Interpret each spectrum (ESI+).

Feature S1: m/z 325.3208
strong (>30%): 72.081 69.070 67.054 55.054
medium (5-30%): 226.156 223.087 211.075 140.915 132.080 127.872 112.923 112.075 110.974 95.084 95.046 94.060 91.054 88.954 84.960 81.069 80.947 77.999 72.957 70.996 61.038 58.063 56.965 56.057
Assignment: Likely formula C20H40N2O ([M+H]+, ion C20H41N2O+). RT 9.4 min.
Peaks: m/z 55.054 C4H7+; m/z 67.054 C5H7+; m/z 69.070 C5H9+; m/z 72.081 C4H10N+; m/z 81.069 C6H9+; m/z 91.054 C7H7+; m/z 112.075 C6H10NO+

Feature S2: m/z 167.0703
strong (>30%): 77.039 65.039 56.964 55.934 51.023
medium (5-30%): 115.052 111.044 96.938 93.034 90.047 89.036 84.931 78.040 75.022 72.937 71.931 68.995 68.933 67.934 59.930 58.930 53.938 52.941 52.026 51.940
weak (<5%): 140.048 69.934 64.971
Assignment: Likely formula C9H10O3 ([M+H]+, ion C9H11O3+). Some main peaks are unassigned, so the spectrum may be mixed. RT 9.6 min.

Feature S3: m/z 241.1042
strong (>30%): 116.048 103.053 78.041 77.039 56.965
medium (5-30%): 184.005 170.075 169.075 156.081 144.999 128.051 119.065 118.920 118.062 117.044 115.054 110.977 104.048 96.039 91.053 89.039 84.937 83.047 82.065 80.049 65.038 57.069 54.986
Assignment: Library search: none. No confident formula. Small ions: 117.044 C7H5N2+, 115.054 C9H7+, 103.053 C8H7+, 89.039 C7H5+, 82.065 C5H8N+, 80.049 C5H6N+, 77.039 C6H5+, 65.038 C5H5+, 57.069 C4H9+. RT 4.8 min.

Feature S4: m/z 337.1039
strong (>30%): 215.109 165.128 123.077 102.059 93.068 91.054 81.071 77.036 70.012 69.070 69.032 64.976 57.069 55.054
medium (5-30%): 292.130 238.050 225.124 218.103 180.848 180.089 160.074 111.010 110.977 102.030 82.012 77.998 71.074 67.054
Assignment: Tentative composition C18H18NaO5+. The call may need more than this one scan. RT 10.6 min.

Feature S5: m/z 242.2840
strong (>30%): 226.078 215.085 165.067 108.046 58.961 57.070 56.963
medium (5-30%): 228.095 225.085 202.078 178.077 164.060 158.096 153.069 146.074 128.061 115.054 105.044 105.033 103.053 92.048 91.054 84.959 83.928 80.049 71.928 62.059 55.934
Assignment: The ion is C16H36N+. Some main peaks are unassigned, so the spectrum may be mixed. RT 8.6 min.

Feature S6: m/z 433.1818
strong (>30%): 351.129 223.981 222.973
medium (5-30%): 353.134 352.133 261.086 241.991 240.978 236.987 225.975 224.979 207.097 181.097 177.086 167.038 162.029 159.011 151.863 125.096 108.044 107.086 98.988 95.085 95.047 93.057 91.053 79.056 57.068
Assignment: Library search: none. No confident formula. Small ions: 125.096 C8H13O+, 107.086 C8H11+, 95.085 C7H11+. RT 11.7 min.

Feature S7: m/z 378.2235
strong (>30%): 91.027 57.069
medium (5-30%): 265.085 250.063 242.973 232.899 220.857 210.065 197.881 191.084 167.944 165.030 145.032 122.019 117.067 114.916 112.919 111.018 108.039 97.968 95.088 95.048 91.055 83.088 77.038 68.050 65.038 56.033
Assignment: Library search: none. No confident formula. Small ions: 111.018 C4H3N2O2+, 77.038 C6H5+, 68.050 C4H6N+, 65.038 C5H5+, 57.069 C4H9+. RT 9.3 min.

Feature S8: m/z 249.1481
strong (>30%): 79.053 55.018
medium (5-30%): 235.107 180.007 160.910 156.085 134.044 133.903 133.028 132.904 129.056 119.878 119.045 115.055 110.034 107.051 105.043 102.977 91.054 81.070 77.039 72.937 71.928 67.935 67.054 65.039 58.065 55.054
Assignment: Likely formula C15H20O3 ([M+H]+, ion C15H21O3+). RT 6.8 min.
Peaks: m/z 55.018 C3H3O+; m/z 55.054 C4H7+; m/z 65.039 C5H5+; m/z 67.054 C5H7+; m/z 77.039 C6H5+; m/z 79.053 C6H7+; m/z 81.070 C6H9+; m/z 91.054 C7H7+; m/z 115.055 C9H7+; m/z 133.028 C8H5O2+

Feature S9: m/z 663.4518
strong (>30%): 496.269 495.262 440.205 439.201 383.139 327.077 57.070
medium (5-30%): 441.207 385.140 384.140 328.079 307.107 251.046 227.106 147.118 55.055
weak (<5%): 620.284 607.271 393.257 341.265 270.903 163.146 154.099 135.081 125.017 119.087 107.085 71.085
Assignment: [M+H]+ of C42H63O4P; probably Tris(2,4-di-tert-butylphenyl)phosphate, CC(C)(C)c1ccc(OP(=O)(Oc2ccc(C(C)(C)C)cc2C(C)(C)C)Oc2ccc(C(C)(C)C)cc2C(C)(C)C)c(C(C)(C)C)c1 or a near isomer. Likely class: Organic phosphoric acids and derivatives. RT 10.3 min.
Peaks: m/z 57.070 C4H9+; m/z 251.046 C12H12O4P+; m/z 327.077 C18H16O4P+; m/z 383.139 C22H24O4P+; m/z 439.201 C26H32O4P+
Possible structures for C42H63O4P [M+H]+ (probability): Tris(2,4-di-tert-butylphenyl)phosphate, CC(C)(C)c1ccc(OP(=O)(Oc2ccc(C(C)(C)C)cc2C(C)(C)C)Oc2ccc(C(C)(C)C)cc2C(C)(C)C)c(C(C)(C)C)c1 (0.40); tris(3,5-ditert-butylphenyl) phosphate, CC(C)(C)c1cc(OP(=O)(Oc2cc(C(C)(C)C)cc(C(C)(C)C)c2)Oc2cc(C(C)(C)C)cc(C(C)(C)C)c2)cc(C(C)(C)C)c1 (0.03); not listed (0.57)

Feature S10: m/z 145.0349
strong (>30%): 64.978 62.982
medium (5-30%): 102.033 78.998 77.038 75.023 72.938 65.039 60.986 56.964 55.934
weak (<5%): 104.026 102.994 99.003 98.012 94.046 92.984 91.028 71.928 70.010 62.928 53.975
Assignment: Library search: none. No confident formula. RT 9.7 min.

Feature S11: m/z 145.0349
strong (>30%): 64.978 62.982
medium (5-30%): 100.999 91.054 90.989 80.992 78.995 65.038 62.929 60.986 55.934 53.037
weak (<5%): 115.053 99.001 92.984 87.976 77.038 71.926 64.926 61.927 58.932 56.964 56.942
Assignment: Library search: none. No confident formula. RT 8.7 min.

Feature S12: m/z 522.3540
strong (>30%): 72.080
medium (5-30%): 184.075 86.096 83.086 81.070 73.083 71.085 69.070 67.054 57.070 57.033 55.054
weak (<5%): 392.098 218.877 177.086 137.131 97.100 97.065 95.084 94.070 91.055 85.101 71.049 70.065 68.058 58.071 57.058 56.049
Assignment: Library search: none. Tentative formulas, best first: C28H48N3O6+ 0.42; C26H53NO7P+ 0.35. Small ions: 86.096 C5H12N+, 83.086 C6H11+, 81.070 C6H9+, 72.080 C4H10N+, 71.085 C5H11+, 69.070 C5H9+, 67.054 C5H7+, 57.070 C4H9+, 57.033 C3H5O+, 55.054 C4H7+. RT 12.1 min.

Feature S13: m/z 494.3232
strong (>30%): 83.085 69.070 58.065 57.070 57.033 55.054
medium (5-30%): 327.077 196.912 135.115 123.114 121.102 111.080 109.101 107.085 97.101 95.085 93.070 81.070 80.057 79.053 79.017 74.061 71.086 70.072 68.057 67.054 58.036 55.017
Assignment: A weak lead: LPE 19:1, C24H48NO7P, [M+H]+. RT 11.2 min.
Peaks: m/z 55.017 C3H3O+; m/z 55.054 C4H7+; m/z 57.033 C3H5O+; m/z 57.070 C4H9+; m/z 58.065 C3H8N+; m/z 67.054 C5H7+; m/z 69.070 C5H9+; m/z 71.086 C5H11+; m/z 79.053 C6H7+; m/z 81.070 C6H9+; m/z 83.085 C6H11+; m/z 93.070 C7H9+; m/z 95.085 C7H11+; m/z 97.101 C7H13+; m/z 107.085 C8H11+; m/z 109.101 C8H13+; m/z 111.080 C7H11O+; m/z 121.102 C9H13+

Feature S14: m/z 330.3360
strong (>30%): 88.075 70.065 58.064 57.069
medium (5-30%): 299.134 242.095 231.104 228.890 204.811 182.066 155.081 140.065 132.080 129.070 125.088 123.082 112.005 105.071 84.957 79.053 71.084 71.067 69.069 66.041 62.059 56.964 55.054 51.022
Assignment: Likely formula C20H43NO2 ([M+H]+, ion C20H44NO2+). RT 10.6 min.
Peaks: m/z 51.022 C4H3+; m/z 55.054 C4H7+; m/z 57.069 C4H9+; m/z 62.059 C2H8NO+; m/z 69.069 C5H9+; m/z 70.065 C4H8N+; m/z 79.053 C6H7+; m/z 88.075 C4H10NO+
Possible structures (probability): 2-[hexadecyl(2-hydroxyethyl)amino]ethanol, CCCCCCCCCCCCCCCCN(CCO)CCO as [M+H]+ (0.31); ethyl stearate, CCCCCCCCCCCCCCCCCC(=O)OCC as [M+NH4]+ (0.04); not listed (0.65)

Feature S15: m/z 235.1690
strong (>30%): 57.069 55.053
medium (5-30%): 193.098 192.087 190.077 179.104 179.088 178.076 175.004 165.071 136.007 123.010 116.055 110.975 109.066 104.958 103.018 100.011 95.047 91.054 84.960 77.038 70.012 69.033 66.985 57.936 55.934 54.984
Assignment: Likely formula C15H22O2 ([M+H]+, ion C15H23O2+). RT 11.4 min.
Peaks: m/z 55.053 C4H7+; m/z 57.069 C4H9+; m/z 69.033 C4H5O+; m/z 77.038 C6H5+; m/z 91.054 C7H7+
Possible structures for C15H22O2 [M+H]+ (probability): 3,5-Ditert-butyl-4-hydroxybenzaldehyde, CC(C)(C)c1cc(C=O)cc(C(C)(C)C)c1O (0.26); 3,5-Di-tert-butylsalicylaldehyde, CC(C)(C)c1cc(C=O)c(O)c(C(C)(C)C)c1 (0.17); not listed (0.57)

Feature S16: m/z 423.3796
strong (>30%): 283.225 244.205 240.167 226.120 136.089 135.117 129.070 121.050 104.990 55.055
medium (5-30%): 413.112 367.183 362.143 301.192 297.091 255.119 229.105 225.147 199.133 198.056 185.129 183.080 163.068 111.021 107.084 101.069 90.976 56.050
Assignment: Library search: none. No confident formula. Small ions: 135.117 C10H15+, 129.070 C10H9+, 56.050 C3H6N+, 55.055 C4H7+. RT 18.2 min.

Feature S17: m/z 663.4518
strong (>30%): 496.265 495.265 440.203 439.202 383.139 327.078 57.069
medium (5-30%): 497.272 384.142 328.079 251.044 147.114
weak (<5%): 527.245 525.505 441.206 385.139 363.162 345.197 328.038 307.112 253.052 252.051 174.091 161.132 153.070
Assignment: [M+H]+ of C42H63O4P; probably Tris(2,4-di-tert-butylphenyl)phosphate, CC(C)(C)c1ccc(OP(=O)(Oc2ccc(C(C)(C)C)cc2C(C)(C)C)Oc2ccc(C(C)(C)C)cc2C(C)(C)C)c(C(C)(C)C)c1 or a near isomer. Likely class: Organic phosphoric acids and derivatives. RT 8.8 min.
Peaks: m/z 57.069 C4H9+; m/z 327.078 C18H16O4P+; m/z 383.139 C22H24O4P+; m/z 439.202 C26H32O4P+; m/z 495.265 C30H40O4P+
Possible structures for C42H63O4P [M+H]+ (probability): Tris(2,4-di-tert-butylphenyl)phosphate, CC(C)(C)c1ccc(OP(=O)(Oc2ccc(C(C)(C)C)cc2C(C)(C)C)Oc2ccc(C(C)(C)C)cc2C(C)(C)C)c(C(C)(C)C)c1 (0.40); tris(3,5-ditert-butylphenyl) phosphate, CC(C)(C)c1cc(OP(=O)(Oc2cc(C(C)(C)C)cc(C(C)(C)C)c2)Oc2cc(C(C)(C)C)cc(C(C)(C)C)c2)cc(C(C)(C)C)c1 (0.03); not listed (0.57)

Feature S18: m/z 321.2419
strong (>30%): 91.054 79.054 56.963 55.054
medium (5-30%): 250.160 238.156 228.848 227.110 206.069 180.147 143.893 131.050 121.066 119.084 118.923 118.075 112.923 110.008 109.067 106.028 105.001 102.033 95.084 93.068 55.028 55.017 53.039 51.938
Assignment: Likely formula C20H32O3 ([M+H]+, ion C20H33O3+). Some main peaks are unassigned, so the spectrum may be mixed. RT 8.9 min.

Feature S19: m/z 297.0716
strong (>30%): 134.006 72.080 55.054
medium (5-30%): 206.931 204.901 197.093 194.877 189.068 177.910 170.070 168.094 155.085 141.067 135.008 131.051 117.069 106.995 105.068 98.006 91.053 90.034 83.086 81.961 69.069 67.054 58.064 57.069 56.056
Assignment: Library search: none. No confident formula. Small ions: 155.085 C12H11+, 117.069 C9H9+, 90.034 C6H4N+, 83.086 C6H11+, 72.080 C4H10N+, 69.069 C5H9+, 67.054 C5H7+, 58.064 C3H8N+, 55.054 C4H7+. RT 9.9 min.

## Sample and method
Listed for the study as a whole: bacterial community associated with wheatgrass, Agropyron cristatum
Instrument: Agilent iFunnel 6550 Q-ToF LC/MS System
Study design: Time-course study of the metabolic stability of control and wheatgrass-associated mixed microbial cultures.
Material: mixed microbial culture
Project: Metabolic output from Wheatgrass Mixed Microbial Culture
Keywords: stability, MMC
